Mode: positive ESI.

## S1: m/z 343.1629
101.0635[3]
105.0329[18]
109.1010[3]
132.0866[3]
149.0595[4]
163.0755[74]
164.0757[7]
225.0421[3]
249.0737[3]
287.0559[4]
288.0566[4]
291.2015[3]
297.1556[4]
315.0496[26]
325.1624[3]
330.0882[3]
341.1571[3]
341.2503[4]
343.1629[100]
Best ion formula, uncertain: C17H24N2NaO4+. A better scan would help confirm this. Retention time: 3.3 min.
Annotated peaks: m/z 163.0755 C10H11O2+ (C7H13N2NaO2 lost) | m/z 149.0595 C9H9O2+ (C8H15N2NaO2 lost) | m/z 105.0329 C7H5O+

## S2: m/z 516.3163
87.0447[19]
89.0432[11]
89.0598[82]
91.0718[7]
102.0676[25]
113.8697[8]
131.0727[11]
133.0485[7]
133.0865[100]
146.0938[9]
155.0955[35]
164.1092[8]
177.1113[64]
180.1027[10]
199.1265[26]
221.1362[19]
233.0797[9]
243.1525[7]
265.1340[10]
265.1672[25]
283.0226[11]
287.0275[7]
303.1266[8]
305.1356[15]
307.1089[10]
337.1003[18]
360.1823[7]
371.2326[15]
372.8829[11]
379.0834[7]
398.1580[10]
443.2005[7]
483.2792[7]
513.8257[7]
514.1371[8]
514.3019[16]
Best ion formula, uncertain: C26H46NO9+. A better scan would help confirm this. Retention time: 3.3 min.
Annotated peaks: m/z 265.1672 C15H23NO3+• | m/z 180.1027 C10H14NO2+ | m/z 177.1113 C8H17O4+ | m/z 133.0865 C6H13O3+ | m/z 133.0485 C5H9O4+ | m/z 131.0727 C9H9N+• | m/z 89.0598 C4H9O2+ | m/z 87.0447 C4H7O2+

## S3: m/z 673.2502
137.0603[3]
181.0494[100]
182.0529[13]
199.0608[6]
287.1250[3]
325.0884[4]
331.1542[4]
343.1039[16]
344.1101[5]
Best ion formula, uncertain: C34H41O14+. Retention time: 3.4 min.
Annotated peaks: m/z 331.1542 C19H23O5+ | m/z 199.0608 C9H11O5+ | m/z 181.0494 C9H9O4+

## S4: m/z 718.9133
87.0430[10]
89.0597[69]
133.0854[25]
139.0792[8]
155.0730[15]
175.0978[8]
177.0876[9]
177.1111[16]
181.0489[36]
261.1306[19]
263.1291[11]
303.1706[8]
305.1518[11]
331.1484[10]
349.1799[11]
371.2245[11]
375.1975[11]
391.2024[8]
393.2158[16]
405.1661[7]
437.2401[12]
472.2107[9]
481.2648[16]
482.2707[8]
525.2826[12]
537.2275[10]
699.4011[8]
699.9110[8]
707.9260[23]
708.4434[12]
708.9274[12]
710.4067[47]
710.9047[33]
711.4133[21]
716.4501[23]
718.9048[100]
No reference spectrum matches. No confident formula. Low-mass fragments fit 89.0597 C4H9O2+. Retention time: 3.4 min.

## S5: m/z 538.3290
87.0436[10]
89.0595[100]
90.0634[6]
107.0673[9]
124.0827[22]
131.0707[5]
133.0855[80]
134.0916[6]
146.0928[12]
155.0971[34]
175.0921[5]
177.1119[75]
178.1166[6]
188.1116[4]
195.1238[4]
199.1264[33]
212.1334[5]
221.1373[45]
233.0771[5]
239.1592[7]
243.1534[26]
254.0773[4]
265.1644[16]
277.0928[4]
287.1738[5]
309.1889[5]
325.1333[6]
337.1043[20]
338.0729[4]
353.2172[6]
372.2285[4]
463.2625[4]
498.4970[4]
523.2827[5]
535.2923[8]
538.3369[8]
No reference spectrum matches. No confident formula. Low-mass fragments fit 146.0928 C5H12N3O2+, 133.0855 C6H13O3+, 131.0707 C6H11O3+, 89.0595 C4H9O2+, 87.0436 C4H7O2+. Retention time: 3.4 min.

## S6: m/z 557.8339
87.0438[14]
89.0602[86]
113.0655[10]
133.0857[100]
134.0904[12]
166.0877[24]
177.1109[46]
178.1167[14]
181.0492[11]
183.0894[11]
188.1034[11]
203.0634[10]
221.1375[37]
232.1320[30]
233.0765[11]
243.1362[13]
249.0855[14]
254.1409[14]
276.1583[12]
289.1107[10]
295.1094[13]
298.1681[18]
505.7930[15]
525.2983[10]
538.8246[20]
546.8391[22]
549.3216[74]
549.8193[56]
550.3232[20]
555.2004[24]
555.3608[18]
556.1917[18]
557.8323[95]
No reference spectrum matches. No confident formula. Low-mass fragments fit 133.0857 C6H13O3+, 87.0438 C4H7O2+. Retention time: 3.4 min.

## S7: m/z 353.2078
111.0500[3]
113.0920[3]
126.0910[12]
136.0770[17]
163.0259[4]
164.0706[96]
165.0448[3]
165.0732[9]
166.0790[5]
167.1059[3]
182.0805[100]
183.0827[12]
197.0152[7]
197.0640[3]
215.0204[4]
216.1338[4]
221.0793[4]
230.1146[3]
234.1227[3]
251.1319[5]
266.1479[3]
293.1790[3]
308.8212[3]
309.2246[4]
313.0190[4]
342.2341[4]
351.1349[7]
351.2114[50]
Best ion formula, uncertain: C18H29N2O5+. A better scan would help confirm this. Retention time: 3.4 min.
Annotated peaks: m/z 182.0805 C9H12NO3+ (C9H17NO2 lost) | m/z 164.0706 C9H10NO2+ (C9H19NO3 lost) | m/z 126.0910 C7H12NO+
Ranked candidates for C18H28N2O5 [M+H]+: CC(C)(C)OC(=O)NC(C=CC(=O)OC1CCC1)CC1CCNC1=O, p=11% | something else, p=89%

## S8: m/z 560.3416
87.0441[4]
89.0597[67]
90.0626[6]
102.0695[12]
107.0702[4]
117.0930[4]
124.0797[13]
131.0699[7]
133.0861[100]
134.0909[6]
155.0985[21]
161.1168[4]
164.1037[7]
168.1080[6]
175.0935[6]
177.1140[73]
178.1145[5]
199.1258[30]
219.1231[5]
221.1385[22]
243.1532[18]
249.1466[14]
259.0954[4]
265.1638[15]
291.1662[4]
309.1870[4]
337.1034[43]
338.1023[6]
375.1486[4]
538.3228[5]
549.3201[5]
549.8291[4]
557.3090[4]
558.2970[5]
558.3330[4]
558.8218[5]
Best ion formula, uncertain: C28H50NO10+. A better scan would help confirm this. Retention time: 3.4 min.
Annotated peaks: m/z 265.1638 C12H25O6+ | m/z 221.1385 C10H21O5+ | m/z 219.1231 C10H19O5+ | m/z 177.1140 C11H15NO+• | m/z 133.0861 C6H13O3+ | m/z 131.0699 C6H11O3+ | m/z 89.0597 C4H9O2+ | m/z 87.0441 C4H7O2+

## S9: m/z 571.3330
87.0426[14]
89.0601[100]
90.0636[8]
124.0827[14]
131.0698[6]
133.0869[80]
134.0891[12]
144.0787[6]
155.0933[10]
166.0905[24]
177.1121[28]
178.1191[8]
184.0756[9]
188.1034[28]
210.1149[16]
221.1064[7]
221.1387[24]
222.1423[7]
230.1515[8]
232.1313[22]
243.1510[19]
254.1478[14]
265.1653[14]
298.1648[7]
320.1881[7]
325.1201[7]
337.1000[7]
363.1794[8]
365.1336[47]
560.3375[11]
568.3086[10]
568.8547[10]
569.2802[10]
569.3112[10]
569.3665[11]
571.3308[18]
Best ion formula, uncertain: C26H51O13+. This spectrum alone may not be enough to confirm it. Retention time: 3.4 min.
Annotated peaks: m/z 571.3308 precursor | m/z 265.1653 C12H25O6+ | m/z 221.1387 C10H21O5+ | m/z 177.1121 C8H17O4+ | m/z 133.0869 C6H13O3+ | m/z 131.0698 C6H11O3+ | m/z 89.0601 C4H9O2+

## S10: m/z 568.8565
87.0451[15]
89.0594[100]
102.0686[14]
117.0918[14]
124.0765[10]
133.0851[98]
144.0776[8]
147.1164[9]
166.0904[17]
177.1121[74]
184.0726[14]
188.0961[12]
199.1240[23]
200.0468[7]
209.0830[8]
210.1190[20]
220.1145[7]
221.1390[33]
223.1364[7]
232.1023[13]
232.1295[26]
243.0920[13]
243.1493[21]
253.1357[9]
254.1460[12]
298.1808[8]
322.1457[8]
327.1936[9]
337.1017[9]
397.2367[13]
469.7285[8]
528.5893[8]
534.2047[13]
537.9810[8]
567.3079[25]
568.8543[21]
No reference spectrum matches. No confident formula. Low-mass fragments fit 147.1164 C11H15+, 89.0594 C4H9O2+. Retention time: 3.4 min.

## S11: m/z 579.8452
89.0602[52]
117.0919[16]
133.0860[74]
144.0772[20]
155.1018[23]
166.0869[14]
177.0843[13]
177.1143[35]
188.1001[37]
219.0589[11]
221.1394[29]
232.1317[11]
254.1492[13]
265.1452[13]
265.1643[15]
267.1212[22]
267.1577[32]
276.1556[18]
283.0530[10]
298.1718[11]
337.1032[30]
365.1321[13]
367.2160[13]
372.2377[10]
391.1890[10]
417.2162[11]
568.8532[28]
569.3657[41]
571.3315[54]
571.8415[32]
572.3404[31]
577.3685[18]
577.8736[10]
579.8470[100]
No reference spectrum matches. No confident formula. Low-mass fragments fit 144.0772 C5H10N3O2+, 133.0860 C6H13O3+. Retention time: 3.4 min.

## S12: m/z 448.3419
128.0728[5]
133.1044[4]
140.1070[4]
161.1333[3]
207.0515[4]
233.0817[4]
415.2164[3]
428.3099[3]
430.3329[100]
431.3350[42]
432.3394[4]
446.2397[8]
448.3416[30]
Composition C27H46NO4+; not identified further. A better scan would help confirm this. Retention time: 3.4 min.

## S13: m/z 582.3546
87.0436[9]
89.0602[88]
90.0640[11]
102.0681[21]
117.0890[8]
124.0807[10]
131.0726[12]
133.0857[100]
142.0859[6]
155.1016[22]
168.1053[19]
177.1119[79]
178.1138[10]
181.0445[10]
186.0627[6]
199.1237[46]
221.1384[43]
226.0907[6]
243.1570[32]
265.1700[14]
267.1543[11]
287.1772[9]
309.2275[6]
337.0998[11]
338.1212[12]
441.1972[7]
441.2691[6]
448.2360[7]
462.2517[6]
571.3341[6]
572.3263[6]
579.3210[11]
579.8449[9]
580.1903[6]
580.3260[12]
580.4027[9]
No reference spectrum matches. No confident formula. Low-mass fragments fit 142.0859 C7H12NO2+, 133.0857 C6H13O3+, 87.0436 C4H7O2+. Retention time: 3.4 min.

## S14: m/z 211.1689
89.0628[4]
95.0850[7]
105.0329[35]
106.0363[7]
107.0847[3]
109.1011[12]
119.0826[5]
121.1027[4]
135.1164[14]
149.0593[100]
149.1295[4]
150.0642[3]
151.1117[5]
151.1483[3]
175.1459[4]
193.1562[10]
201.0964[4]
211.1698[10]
Composition C13H23O2+; not identified further. A better scan would help confirm this. Some main peaks are unassigned, so the spectrum may be mixed. Retention time: 3.5 min.

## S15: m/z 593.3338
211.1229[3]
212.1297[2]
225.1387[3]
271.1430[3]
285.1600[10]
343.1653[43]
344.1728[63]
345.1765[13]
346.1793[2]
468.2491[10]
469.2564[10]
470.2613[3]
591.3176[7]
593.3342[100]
C33H45N4O6+; most likely C33H44N4O6 as [M+H]+. No structure assigned. Class: Tetrapyrroles and derivatives. Retention time: 3.5 min.
Annotated peaks: m/z 593.3342 precursor | m/z 469.2564 C26H35N3O5+• | m/z 468.2491 C26H34N3O5+ (C7H11NO lost) | m/z 344.1728 C19H24N2O4+• | m/z 343.1653 C19H23N2O4+ | m/z 285.1600 C17H21N2O2+ | m/z 271.1430 C16H19N2O2+ | m/z 225.1387 C15H17N2+ | m/z 211.1229 C14H15N2+
Ranked candidates for C33H44N4O6 [M+H]+: CCC1=C(C)C(Cc2[nH]c(C=C3N=C(CC4NC(=O)C(C)C4CC)C(C)=C3CCC(=O)O)c(CCC(=O)O)c2C)NC1=O (in silico), p=16% | something else, p=84%

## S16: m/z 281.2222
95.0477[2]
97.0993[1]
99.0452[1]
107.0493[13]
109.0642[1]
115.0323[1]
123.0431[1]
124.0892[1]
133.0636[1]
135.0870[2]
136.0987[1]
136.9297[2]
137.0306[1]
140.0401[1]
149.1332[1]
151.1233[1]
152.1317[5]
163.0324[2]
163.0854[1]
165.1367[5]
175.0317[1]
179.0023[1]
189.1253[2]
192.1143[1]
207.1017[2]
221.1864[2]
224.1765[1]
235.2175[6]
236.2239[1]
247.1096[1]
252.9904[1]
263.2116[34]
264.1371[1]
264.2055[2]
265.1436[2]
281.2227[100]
Best ion formula, uncertain: C16H29N2O2+. Retention time: 3.5 min.
Annotated peaks: m/z 281.2227 precursor | m/z 263.2116 C16H27N2O+ (H2O lost) | m/z 235.2175 C15H27N2+ (CH2O2 lost) | m/z 107.0493 C7H7O+ (C9H22N2O lost)

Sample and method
Organism: Homo sapiens
Mass spectrometer: maXis
Study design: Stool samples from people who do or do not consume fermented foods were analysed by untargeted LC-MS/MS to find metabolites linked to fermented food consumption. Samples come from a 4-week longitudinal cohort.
Sample: material: feces
Title: Danone fermentation study
